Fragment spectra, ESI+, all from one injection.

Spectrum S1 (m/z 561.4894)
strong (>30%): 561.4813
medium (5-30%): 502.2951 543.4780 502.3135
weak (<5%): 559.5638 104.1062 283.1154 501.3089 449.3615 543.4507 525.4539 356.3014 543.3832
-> Mass differences fit H2O to 543.4780. Low-mass fragments fit 104.1062 C5H14NO+. No formula scored well. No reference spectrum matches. RT 2.9 min.

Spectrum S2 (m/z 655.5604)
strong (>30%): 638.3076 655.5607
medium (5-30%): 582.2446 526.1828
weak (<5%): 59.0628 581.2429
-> Best ion formula, uncertain: C38H75N2O6+. This ion alone may not settle the call. Some main peaks are unassigned, so the spectrum may be mixed. RT 2.9 min.

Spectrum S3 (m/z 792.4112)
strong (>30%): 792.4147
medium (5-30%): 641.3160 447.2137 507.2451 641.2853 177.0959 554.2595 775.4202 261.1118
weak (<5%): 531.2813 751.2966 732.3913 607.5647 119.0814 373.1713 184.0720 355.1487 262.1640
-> Mass differences fit C2H4O2 to 732.3913. Low-mass fragments fit 119.0814 C4H11N2O2+. No formula scored well. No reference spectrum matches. RT 3.0 min.

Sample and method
Run type: pooled QC
Study: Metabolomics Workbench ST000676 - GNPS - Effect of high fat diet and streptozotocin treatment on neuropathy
